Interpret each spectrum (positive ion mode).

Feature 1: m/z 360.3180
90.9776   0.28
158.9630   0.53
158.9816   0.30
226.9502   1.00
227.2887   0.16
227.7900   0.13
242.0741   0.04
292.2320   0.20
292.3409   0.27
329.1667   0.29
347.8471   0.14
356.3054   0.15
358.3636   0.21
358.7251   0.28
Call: Tentative composition C22H43NNaO+. Another ion of the same compound would help confirm this. Some main peaks are unassigned, so the spectrum may be mixed. Observed at 530 s.

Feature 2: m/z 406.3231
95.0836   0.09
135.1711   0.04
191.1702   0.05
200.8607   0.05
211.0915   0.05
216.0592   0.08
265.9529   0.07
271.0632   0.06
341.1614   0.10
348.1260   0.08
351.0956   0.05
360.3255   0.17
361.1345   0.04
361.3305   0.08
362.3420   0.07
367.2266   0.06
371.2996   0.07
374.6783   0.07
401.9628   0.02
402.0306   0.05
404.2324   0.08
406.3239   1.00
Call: Tentative composition C23H45NNaO3+. Another ion of the same compound would help confirm this. Observed at 537 s.

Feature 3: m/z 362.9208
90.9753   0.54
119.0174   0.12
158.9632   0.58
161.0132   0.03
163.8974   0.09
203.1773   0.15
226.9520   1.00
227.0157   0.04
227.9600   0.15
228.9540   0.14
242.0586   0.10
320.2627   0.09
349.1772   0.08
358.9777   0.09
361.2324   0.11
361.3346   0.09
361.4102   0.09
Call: Likely inorganic or metal-containing ion. Observed at 538 s.

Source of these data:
Source: Homo sapiens
Acquired on: maXis
Material: hand skin swab
Extract: ethanol-water (1:1)
Time: 4 months after first collection (Time2)
Method: maXis Impact, ESI positive
Title: Trace detection 10 volunteers 4 months later Time2
